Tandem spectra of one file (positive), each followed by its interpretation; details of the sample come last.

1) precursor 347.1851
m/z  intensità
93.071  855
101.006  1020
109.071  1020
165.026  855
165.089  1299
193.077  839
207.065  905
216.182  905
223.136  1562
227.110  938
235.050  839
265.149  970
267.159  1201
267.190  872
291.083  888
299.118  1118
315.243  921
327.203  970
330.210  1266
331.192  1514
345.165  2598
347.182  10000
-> Ion formula probably C20H27O5+. This scan alone may not settle the call. RT 3.1 min.

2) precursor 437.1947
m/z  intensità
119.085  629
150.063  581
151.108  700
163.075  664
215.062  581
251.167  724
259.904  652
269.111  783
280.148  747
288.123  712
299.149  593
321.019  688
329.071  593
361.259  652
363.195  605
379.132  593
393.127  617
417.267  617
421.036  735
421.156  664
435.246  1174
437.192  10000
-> Ion formula probably C24H30NaO6+. Another ion of the same compound would help confirm this. RT 3.7 min.

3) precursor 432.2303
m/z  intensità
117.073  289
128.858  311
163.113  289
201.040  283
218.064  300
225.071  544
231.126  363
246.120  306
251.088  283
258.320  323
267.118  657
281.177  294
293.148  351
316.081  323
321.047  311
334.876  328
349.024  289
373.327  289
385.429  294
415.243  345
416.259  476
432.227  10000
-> Ion formula probably C23H36ClNNaO3+. Another ion of the same compound would help confirm this. RT 5.7 min.

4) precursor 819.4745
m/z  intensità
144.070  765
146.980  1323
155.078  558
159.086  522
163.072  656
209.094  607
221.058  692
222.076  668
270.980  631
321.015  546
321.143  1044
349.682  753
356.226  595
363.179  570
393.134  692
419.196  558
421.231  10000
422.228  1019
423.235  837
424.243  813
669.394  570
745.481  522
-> Ion formula probably C36H78NaO14P2+. This scan alone may not settle the call. Confidence 0.87. RT 5.7 min.

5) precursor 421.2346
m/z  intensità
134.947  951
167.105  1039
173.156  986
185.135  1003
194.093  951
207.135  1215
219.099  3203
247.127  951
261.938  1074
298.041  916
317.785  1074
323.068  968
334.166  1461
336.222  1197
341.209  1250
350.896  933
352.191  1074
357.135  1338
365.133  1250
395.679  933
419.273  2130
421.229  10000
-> Ion formula probably C18H39NaO7P+. This scan alone may not settle the call. RT 5.9 min.

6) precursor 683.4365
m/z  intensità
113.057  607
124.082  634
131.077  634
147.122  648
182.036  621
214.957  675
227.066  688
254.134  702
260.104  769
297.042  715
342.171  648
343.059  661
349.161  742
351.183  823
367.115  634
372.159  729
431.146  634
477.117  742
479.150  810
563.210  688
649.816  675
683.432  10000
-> Ion formula probably C35H64NaO11+. Another ion of the same compound would help confirm this. RT 6.1 min.

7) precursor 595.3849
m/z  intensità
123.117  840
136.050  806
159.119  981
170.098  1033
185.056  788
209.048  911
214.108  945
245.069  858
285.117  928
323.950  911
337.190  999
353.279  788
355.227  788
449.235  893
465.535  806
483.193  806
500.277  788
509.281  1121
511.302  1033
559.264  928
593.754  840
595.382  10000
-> Ion formula probably C31H56NaO9+. Another ion of the same compound would help confirm this. RT 6.2 min.

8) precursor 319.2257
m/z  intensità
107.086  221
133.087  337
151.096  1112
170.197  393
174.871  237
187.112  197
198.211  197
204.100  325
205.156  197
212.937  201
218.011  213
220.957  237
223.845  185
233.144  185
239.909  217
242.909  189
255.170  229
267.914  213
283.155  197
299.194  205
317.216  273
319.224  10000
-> Ion formula C20H31O3+; adduct and structure open. This scan alone may not settle the call. RT 6.3 min.

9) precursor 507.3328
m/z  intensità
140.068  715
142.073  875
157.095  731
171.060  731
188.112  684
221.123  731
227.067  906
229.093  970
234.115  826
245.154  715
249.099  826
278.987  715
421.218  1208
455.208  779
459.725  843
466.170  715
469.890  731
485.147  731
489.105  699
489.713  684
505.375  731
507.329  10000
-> Ion formula probably C29H47O7+. This scan alone may not settle the call. RT 6.3 min.

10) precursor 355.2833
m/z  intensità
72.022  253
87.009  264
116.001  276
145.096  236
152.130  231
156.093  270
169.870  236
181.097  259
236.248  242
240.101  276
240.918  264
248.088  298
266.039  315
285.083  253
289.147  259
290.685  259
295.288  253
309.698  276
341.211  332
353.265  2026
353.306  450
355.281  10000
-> Ion formula probably C21H39O4+. This scan alone may not settle the call. RT 6.4 min.

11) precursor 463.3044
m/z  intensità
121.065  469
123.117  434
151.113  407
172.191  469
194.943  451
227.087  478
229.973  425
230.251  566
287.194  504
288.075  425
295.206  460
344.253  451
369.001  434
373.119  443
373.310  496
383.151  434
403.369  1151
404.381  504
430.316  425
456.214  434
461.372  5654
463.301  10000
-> Ion formula C25H44NaO6+; adduct and structure open. Another ion of the same compound would help confirm this. RT 6.4 min.

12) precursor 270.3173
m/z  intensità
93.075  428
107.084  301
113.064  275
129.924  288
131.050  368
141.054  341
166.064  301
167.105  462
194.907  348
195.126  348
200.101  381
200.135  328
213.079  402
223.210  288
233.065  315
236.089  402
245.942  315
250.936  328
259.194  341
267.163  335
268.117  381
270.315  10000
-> Ion formula probably C18H40N+. This scan alone may not settle the call. RT 6.6 min.

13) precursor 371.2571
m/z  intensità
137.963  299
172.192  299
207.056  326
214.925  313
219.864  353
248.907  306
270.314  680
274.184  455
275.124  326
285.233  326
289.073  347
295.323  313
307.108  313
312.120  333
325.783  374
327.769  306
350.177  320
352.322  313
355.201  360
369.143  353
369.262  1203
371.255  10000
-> Ion formula probably C19H40KO4+. Another ion of the same compound would help confirm this. RT 6.7 min.

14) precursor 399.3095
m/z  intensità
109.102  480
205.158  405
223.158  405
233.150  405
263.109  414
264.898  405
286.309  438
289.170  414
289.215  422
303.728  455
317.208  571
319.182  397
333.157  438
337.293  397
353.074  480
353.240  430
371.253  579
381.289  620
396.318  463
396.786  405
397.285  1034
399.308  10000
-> Ion formula probably C21H44NaO5+. Another ion of the same compound would help confirm this. RT 7.2 min.

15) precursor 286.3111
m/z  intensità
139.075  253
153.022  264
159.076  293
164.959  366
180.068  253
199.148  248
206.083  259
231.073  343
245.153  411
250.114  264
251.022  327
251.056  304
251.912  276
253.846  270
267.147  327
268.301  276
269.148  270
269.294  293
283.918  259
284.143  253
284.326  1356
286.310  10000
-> Ion formula probably C18H40NO+. This scan alone may not settle the call. RT 7.3 min.

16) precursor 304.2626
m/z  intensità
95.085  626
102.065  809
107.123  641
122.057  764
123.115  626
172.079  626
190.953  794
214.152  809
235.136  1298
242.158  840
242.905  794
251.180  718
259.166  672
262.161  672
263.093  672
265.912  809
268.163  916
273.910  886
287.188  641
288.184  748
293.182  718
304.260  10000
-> Ion formula C18H35NNaO+; adduct and structure open. Another ion of the same compound would help confirm this. RT 7.9 min.

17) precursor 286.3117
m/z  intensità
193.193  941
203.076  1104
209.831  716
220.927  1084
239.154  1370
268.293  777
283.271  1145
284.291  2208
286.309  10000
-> Ion formula probably C18H40NO+. This scan alone may not settle the call. RT 8.4 min.

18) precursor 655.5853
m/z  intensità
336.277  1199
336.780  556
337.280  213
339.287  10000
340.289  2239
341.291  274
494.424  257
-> Ion formula probably C38H80NaO6+. This scan alone may not settle the call. Confidence 0.88. RT 8.5 min.

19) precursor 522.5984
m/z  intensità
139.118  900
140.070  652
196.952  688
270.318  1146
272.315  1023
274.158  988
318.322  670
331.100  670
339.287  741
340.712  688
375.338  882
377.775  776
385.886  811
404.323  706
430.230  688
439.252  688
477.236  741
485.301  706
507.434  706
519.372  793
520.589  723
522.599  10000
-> Ion formula probably C36H76N+. RT 8.6 min.

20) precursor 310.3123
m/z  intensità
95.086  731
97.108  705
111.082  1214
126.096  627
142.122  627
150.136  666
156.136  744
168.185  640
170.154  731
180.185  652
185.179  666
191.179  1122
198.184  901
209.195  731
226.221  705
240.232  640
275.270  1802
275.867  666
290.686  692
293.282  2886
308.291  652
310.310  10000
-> Ion formula probably C20H40NO+. This scan alone may not settle the call. RT 9.0 min.

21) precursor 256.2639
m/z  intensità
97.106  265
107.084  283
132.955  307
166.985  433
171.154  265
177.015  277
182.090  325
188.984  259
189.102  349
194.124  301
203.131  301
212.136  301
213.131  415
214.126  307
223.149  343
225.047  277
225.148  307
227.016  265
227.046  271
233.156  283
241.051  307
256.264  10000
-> Ion formula C16H34NO+; adduct and structure open. This scan alone may not settle the call. RT 9.1 min.

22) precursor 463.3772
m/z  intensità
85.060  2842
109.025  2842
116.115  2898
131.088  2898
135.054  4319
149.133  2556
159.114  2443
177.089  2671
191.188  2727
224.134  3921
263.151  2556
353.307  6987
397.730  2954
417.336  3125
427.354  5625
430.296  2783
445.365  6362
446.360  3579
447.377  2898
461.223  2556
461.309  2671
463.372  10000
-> Ion formula probably C29H51O4+. Much of the strong signal is not assigned to this ion. RT 9.2 min.

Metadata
Organism: Cyanobacteria
MS platform: maXis
Preparation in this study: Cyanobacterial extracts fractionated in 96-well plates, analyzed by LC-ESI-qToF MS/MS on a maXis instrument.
Sample: method: LC-ESI-qToF MS/MS, maXis
Project: Cyanobacteria
